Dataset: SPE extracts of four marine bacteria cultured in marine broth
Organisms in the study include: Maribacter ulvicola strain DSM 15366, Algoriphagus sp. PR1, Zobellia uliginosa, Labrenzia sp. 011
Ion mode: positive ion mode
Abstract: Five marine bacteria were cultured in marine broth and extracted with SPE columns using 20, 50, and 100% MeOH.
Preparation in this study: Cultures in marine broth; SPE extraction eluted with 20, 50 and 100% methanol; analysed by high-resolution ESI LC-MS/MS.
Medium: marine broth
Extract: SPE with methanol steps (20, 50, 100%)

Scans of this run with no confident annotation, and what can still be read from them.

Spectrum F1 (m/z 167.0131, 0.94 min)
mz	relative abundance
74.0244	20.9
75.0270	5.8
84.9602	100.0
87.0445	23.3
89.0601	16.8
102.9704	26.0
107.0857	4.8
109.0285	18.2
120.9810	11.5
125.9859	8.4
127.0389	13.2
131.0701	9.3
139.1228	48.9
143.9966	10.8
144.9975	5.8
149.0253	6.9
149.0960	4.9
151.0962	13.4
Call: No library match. No formula scored well. Fragments with one fitting formula: 74.0244 C2H4NO2+.

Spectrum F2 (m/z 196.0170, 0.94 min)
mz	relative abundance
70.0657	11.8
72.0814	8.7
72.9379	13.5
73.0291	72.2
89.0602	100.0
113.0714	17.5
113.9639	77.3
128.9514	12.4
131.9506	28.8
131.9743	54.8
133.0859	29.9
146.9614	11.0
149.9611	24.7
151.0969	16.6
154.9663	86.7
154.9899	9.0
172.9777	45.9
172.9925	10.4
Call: Reads as iron adduct ion (FeC6H10N3O+).

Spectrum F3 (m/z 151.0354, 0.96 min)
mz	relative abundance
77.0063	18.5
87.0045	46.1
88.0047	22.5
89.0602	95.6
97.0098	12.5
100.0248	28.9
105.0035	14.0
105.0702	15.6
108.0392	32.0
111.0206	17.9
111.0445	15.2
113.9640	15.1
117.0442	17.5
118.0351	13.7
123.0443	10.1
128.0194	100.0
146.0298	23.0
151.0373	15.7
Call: Reads as magnesium adduct ion (MgC5H7N2O2+).

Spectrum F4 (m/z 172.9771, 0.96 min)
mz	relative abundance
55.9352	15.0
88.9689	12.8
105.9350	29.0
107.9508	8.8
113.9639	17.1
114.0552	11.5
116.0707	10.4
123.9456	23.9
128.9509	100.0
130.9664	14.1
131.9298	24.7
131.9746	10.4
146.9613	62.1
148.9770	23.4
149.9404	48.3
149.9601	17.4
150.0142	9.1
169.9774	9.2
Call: Reads as inorganic or metal-containing ion.

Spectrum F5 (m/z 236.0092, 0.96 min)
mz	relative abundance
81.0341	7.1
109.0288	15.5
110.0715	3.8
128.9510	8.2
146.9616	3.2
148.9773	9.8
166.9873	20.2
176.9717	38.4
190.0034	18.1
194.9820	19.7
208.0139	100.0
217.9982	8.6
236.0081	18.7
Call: Reads as inorganic or metal-containing ion.

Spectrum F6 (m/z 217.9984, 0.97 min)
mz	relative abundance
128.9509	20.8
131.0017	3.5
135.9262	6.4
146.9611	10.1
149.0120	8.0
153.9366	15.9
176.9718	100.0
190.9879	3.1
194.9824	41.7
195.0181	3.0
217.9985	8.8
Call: Reads as inorganic or metal-containing ion.

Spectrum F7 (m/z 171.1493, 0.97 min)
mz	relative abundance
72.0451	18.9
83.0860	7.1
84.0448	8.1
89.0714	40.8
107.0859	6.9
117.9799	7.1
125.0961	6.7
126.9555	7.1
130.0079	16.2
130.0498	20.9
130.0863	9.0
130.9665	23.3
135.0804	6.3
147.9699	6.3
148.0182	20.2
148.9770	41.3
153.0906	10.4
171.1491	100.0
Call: Best ion formula, uncertain: C9H19N2O+. This scan alone may not settle the call.

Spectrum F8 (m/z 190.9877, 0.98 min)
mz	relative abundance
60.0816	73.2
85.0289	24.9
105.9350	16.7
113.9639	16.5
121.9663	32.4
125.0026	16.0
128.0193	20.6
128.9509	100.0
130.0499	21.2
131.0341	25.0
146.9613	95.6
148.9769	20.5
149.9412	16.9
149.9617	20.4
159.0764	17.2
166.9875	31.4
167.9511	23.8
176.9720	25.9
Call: Reads as inorganic or metal-containing ion.

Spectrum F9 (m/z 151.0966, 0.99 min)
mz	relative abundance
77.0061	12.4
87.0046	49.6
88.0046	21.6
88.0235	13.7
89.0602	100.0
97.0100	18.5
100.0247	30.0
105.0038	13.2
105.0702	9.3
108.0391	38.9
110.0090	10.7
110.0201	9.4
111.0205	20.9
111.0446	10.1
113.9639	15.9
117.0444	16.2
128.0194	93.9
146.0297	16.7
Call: Likely Triethylene glycol, OCCOCCOCCO (C6H14O4, [M+H]+). Some main peaks are unassigned, so the spectrum may be mixed.

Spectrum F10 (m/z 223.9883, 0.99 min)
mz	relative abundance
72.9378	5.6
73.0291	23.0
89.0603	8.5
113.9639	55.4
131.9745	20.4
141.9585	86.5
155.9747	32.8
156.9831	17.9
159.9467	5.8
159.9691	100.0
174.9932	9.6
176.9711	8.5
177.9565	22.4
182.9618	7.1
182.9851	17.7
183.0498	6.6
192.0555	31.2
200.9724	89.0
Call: Reads as inorganic or metal-containing ion.

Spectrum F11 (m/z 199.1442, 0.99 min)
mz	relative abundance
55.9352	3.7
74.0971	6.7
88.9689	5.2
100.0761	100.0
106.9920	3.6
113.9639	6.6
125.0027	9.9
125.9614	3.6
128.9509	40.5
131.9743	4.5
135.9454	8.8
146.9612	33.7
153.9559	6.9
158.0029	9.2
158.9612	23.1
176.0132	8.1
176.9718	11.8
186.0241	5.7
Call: Ion formula C10H19N2O2+; adduct and structure open. Some main peaks are unassigned, so the spectrum may be mixed.

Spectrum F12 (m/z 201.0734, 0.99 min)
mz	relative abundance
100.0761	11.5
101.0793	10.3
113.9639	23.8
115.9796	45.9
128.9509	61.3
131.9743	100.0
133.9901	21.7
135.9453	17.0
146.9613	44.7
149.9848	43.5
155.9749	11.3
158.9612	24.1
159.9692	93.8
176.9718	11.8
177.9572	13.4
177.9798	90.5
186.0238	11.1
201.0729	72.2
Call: Reads as inorganic or metal-containing ion.

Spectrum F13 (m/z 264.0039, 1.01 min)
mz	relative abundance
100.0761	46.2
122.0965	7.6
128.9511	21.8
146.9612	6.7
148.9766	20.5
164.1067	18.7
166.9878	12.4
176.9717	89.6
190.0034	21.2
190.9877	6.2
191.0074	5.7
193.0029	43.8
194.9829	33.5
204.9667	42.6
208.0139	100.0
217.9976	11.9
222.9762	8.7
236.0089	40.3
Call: Reads as inorganic or metal-containing ion.

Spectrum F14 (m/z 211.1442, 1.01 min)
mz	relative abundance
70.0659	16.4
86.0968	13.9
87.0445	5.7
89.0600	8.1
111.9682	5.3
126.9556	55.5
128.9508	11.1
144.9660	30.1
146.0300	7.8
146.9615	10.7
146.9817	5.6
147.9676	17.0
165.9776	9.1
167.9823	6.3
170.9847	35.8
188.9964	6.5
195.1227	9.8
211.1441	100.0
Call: Likely formula C11H18N2O2 ([M+H]+, ion C11H19N2O2+). Some main peaks are unassigned, so the spectrum may be mixed.

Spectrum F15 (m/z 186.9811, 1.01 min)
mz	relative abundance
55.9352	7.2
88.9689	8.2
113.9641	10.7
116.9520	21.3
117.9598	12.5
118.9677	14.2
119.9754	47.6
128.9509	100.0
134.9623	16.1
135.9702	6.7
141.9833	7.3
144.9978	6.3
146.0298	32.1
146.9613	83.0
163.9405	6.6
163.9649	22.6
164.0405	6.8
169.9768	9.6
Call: Reads as inorganic or metal-containing ion.

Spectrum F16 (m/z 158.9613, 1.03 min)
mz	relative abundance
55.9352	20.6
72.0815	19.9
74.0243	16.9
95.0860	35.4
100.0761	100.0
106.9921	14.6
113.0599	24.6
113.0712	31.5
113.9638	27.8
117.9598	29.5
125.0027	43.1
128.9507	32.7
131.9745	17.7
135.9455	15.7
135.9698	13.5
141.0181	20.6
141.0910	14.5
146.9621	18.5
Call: Reads as inorganic or metal-containing ion. This scan alone may not settle the call.

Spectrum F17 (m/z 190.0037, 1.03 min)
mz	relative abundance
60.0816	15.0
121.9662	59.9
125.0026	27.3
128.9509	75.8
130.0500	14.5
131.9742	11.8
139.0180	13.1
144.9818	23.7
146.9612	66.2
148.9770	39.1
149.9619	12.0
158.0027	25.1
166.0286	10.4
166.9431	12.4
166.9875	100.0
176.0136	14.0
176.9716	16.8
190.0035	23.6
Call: Reads as inorganic or metal-containing ion.

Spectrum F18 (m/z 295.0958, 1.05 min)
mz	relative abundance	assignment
56.0503	7.8	C3H6N+
74.0242	25.9	C2H4NO2+
75.0270	25.1	C3H7S+
87.0445	7.9	C4H7O2+
94.9135	4.9
102.0553	10.3	C4H8NO2+ (C6H11NO4S lost)
139.9004	5.0
149.0270	10.5	C5H9O3S+ (C5H10N2O3 lost)
166.0531	100.0	C5H12NO3S+ (C5H7NO3 lost)
204.9234	5.3
253.8810	7.3
254.9500	5.1
257.8788	5.2
271.8470	10.3
295.0959	24.4	precursor
Call: [M+H]+ of C10H18N2O6S; best candidate, uncertain: gamma-Glutamyl-methionine sulfoxide, C[S+]([O-])CCC(NC(=O)CCC(N)C(=O)O)C(=O)O.
Chance of each structure for C10H18N2O6S [M+H]+: 0.50 gamma-Glutamyl-methionine sulfoxide, C[S+]([O-])CCC(NC(=O)CCC(N)C(=O)O)C(=O)O; 0.04 C[S+]([O-])CCC(NC(=O)C(N)CCC(=O)O)C(=O)O; 0.46 something else

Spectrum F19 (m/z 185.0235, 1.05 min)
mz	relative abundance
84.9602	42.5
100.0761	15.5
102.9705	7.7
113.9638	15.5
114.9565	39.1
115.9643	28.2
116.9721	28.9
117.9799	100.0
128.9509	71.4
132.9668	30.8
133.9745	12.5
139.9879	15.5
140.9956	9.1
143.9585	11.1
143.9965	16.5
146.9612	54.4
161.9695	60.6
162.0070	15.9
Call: Reads as inorganic or metal-containing ion.

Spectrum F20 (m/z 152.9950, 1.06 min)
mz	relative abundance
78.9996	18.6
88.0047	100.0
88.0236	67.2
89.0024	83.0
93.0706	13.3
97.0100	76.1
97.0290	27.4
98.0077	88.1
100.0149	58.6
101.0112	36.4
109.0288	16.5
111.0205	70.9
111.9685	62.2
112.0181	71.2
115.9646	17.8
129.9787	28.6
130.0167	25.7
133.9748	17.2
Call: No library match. No formula scored well.

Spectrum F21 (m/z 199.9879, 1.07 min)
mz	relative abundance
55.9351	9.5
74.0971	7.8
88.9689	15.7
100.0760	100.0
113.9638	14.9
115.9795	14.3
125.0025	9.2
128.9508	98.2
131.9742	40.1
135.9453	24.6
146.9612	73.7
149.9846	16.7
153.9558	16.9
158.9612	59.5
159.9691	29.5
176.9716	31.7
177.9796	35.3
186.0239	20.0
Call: Reads as inorganic or metal-containing ion.

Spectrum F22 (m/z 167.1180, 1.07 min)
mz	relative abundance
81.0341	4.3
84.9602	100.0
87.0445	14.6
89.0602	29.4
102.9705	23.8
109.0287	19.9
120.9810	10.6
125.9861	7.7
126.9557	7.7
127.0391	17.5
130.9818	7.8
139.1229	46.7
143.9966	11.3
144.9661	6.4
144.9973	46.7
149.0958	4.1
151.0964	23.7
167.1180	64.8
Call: Best ion formula, uncertain: C9H15N2O+. The call may need more than this one scan. Some main peaks are unassigned, so the spectrum may be mixed.

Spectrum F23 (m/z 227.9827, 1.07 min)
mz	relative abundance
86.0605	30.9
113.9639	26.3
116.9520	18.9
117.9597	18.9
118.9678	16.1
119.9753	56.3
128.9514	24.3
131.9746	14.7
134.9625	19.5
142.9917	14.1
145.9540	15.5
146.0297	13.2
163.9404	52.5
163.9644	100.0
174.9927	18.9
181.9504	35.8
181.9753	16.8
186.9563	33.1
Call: Reads as inorganic or metal-containing ion.

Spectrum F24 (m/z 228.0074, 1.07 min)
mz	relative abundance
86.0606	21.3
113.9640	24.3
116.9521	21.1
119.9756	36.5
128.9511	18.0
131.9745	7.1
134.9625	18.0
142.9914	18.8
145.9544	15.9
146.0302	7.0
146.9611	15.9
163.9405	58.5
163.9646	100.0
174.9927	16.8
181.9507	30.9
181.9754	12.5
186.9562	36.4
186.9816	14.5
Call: Reads as inorganic or metal-containing ion.

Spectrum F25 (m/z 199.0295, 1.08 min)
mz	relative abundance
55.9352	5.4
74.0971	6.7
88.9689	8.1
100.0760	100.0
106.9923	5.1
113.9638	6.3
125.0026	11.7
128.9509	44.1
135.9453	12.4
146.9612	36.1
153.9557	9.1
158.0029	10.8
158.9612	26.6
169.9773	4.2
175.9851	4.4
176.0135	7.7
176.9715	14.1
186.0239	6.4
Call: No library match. No formula scored well.
